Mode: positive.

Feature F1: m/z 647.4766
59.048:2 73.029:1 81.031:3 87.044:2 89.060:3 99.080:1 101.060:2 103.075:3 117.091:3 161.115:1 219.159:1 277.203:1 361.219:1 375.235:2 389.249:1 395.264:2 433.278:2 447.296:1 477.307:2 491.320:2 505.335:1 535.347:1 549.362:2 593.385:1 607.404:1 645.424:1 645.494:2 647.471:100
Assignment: Low-mass fragments fit 117.091 C6H13O2+, 103.075 C5H11O2+, 101.060 C5H9O2+, 99.080 C6H11O+, 89.060 C4H9O2+, 87.044 C4H7O2+, 73.029 C3H5O2+. Retention 48.8 min.

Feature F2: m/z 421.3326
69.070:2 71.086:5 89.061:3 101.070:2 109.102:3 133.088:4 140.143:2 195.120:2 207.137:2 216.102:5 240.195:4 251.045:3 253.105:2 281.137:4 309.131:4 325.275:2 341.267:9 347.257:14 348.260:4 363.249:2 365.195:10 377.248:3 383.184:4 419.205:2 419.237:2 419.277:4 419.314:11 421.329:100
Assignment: Low-mass fragments fit 109.102 C8H13+, 71.086 C5H11+, 69.070 C5H9+. Retention 48.8 min.

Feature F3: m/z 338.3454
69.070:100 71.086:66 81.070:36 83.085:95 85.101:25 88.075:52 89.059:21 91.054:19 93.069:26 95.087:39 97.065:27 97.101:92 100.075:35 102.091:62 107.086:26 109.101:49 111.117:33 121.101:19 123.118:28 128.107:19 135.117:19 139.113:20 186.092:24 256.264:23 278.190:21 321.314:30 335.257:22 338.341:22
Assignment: A weak lead: FA 22:1 amide, C22H43NO, [M+H]+. Estimated probability 0.60. Retention 48.9 min.
Peak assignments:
- 69.070: C5H9+
- 71.086: C5H11+
- 81.070: C6H9+
- 83.085: C6H11+
- 85.101: C6H13+
- 88.075: C4H10NO+
- 91.054: C7H7+
- 93.069: C7H9+
- 95.087: C7H11+
- 97.065: C6H9O+
- 97.101: C7H13+
- 100.075: C5H10NO+
- 102.091: C5H12NO+
- 107.086: C8H11+
- 109.101: C8H13+
- 111.117: C8H15+
- 121.101: C9H13+
- 128.107: C7H14NO+
- 135.117: C10H15+
- 139.113: C9H15O+ (loss of C13H29N)
- 256.264: C16H34NO+ (loss of C6H10)
- 338.341: precursor

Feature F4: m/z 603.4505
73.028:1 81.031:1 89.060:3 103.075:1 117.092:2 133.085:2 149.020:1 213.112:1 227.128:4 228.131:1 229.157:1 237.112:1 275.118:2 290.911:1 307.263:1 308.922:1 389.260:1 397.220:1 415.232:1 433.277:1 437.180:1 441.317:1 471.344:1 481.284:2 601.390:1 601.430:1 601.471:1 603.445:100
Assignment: Low-mass fragments fit 117.092 C6H13O2+, 103.075 C5H11O2+, 89.060 C4H9O2+, 73.028 C3H5O2+. Retention 48.9 min.

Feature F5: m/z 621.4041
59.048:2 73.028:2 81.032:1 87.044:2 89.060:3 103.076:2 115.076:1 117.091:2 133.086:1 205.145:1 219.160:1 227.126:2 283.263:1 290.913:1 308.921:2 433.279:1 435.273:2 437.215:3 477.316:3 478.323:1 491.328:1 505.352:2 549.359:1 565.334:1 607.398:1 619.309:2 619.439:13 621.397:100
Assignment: Low-mass fragments fit 117.091 C6H13O2+, 115.076 C6H11O2+, 103.076 C5H11O2+, 89.060 C4H9O2+, 87.044 C4H7O2+, 73.028 C3H5O2+. Retention 49.0 min.

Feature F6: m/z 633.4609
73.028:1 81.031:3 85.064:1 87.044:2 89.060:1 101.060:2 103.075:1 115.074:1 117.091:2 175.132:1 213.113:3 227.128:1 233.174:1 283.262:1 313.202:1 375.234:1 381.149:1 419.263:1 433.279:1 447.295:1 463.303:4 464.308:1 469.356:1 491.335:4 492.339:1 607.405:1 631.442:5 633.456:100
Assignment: Low-mass fragments fit 117.091 C6H13O2+, 103.075 C5H11O2+, 101.060 C5H9O2+, 89.060 C4H9O2+, 87.044 C4H7O2+, 73.028 C3H5O2+. Retention 49.0 min.

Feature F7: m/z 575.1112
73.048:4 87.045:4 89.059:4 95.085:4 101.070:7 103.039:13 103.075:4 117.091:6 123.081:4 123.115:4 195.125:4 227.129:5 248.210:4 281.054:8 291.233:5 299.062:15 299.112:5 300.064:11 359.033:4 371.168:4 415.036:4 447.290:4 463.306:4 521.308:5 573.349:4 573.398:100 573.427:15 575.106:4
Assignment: Low-mass fragments fit 117.091 C6H13O2+, 103.039 C4H7O3+, 101.070 C4H9N2O+. Retention 49.1 min.

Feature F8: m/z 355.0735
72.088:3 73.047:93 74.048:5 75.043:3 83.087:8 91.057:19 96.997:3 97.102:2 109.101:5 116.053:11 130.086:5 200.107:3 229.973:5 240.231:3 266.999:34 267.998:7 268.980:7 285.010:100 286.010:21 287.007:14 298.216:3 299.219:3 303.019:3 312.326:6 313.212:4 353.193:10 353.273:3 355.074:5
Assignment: Likely siloxane background ion. Estimated probability 0.95. Retention 49.2 min.

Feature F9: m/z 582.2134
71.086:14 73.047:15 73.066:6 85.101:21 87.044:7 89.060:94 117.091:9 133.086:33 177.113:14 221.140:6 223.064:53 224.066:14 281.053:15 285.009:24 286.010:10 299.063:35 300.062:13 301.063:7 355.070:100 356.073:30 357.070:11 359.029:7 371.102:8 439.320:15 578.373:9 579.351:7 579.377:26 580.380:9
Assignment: Low-mass fragments fit 133.086 C6H13O3+, 117.091 C6H13O2+, 89.060 C4H9O2+, 87.044 C4H7O2+, 85.101 C6H13+, 71.086 C5H11+. Retention 49.2 min.

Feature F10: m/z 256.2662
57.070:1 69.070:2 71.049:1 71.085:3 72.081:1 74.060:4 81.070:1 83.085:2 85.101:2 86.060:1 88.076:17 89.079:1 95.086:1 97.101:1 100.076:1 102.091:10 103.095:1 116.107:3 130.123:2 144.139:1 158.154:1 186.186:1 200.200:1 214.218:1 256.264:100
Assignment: [M+H]+ of C16H33NO; probably Palmitamide, CCCCCCCCCCCCCCCC(N)=O or a near isomer. Class: Fatty Acyls. Estimated probability 0.87. Retention 49.2 min.
Peak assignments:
- 57.070: C4H9+ (loss of C12H25NO)
- 69.070: C5H9+ (loss of C11H25NO)
- 71.049: C4H7O+ (loss of C12H27N)
- 71.085: C5H11+ (loss of C11H23NO)
- 74.060: C3H8NO+ (loss of C13H26)
- 81.070: C6H9+ (loss of C10H25NO)
- 83.085: C6H11+ (loss of C10H23NO)
- 85.101: C6H13+ (loss of C10H21NO)
- 88.076: C4H10NO+ (loss of C12H24)
- 95.086: C7H11+ (loss of C9H23NO)
- 97.101: C7H13+ (loss of C9H21NO)
- 100.076: C5H10NO+ (loss of C11H24)
- 102.091: C5H12NO+ (loss of C11H22)
- 116.107: C6H14NO+ (loss of C10H20)
- 130.123: C7H16NO+ (loss of C9H18)
- 200.200: C12H26NO+ (loss of C4H8)
- 256.264: precursor
Ranked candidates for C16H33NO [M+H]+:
- Palmitamide, CCCCCCCCCCCCCCCC(N)=O 0.87
- not listed 0.13

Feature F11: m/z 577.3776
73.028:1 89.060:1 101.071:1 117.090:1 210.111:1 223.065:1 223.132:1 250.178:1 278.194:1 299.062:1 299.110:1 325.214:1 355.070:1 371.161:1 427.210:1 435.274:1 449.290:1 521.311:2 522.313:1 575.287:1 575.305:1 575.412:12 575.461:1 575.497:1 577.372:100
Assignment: Losses from the precursor: C4H8 to 521.311. Low-mass fragments fit 101.071 C4H9N2O+, 89.060 C4H9O2+. Retention 49.2 min.

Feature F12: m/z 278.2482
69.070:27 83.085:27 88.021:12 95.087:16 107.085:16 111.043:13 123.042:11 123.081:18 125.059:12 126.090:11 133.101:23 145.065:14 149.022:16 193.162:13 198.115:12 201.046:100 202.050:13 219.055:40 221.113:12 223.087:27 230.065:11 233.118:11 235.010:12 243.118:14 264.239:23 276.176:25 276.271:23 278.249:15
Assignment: Ion formula C16H33NNaO+; adduct and structure open. Another ion of the same compound would help confirm this. Some main peaks are unassigned, so the spectrum may be mixed. Retention 49.3 min.

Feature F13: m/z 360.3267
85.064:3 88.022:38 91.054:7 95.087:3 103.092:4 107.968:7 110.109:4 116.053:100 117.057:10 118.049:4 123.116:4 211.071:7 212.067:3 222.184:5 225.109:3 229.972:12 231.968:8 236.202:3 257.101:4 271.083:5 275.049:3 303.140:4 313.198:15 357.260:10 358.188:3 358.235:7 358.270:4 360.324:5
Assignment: Ion formula C22H43NNaO+; adduct and structure open. Another ion of the same compound would help confirm this. Some main peaks are unassigned, so the spectrum may be mixed. Retention 49.4 min.

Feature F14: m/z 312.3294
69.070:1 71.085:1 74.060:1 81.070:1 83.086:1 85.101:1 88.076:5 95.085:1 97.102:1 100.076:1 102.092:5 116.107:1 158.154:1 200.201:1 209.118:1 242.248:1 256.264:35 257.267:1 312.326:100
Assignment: Likely formula C20H41NO ([M+H]+, ion C20H42NO+). Estimated probability 0.96. Retention 49.5 min.
Peak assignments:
- 69.070: C5H9+
- 88.076: C4H10NO+
- 102.092: C5H12NO+
- 256.264: C16H34NO+ (loss of C4H8)
- 312.326: precursor
Ranked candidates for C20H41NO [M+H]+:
- Palmitamide, N-isobutyl-, CCCCCCCCCCCCCCCC(=O)NCC(C)C 0.09
- N-butylhexadecanamide, CCCCCCCCCCCCCCCC(=O)NCCCC 0.08
- not listed 0.83

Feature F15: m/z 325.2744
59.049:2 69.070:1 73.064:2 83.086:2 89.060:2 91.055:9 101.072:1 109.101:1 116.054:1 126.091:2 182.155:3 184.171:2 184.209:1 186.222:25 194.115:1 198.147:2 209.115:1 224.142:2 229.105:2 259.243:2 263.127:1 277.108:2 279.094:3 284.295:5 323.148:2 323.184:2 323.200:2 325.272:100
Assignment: Low-mass fragments fit 109.101 C8H13+, 101.072 C4H9N2O+, 91.055 C7H7+, 89.060 C4H9O2+, 83.086 C6H11+, 69.070 C5H9+, 59.049 C3H7O+. Retention 49.6 min.

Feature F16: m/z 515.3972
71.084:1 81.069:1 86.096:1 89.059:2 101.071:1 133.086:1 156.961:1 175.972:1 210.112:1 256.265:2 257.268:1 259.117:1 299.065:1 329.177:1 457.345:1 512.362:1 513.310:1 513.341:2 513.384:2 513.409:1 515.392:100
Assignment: Low-mass fragments fit 133.086 C6H13O3+, 101.071 C4H9N2O+, 86.096 C5H12N+. Retention 49.6 min.

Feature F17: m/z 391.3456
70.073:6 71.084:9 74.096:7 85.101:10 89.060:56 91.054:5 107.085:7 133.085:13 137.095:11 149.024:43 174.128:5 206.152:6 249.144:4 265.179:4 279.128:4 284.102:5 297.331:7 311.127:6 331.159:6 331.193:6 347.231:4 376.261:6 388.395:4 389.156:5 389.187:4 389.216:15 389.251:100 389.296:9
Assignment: Ion formula probably C22H47O5+. Retention 49.6 min.

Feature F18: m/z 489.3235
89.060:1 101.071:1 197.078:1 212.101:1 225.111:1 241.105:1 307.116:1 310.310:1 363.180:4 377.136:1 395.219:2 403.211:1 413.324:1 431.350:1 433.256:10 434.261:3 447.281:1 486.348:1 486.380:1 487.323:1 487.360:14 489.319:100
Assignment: Ion formula probably C27H46NaO6+. Retention 49.6 min.

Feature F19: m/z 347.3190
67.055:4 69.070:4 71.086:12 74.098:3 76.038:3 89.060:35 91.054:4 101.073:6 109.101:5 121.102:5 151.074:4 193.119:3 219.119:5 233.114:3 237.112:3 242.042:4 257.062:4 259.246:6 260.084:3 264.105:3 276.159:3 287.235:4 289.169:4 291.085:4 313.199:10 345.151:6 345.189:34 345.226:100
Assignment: Low-mass fragments fit 121.102 C9H13+, 89.060 C4H9O2+, 71.086 C5H11+. Retention 49.6 min.

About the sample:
Instrument: maXis
Preparation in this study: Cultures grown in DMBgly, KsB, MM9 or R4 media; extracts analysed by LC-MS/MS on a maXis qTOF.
Sample metadata: run type: medium control; medium: MM9
Data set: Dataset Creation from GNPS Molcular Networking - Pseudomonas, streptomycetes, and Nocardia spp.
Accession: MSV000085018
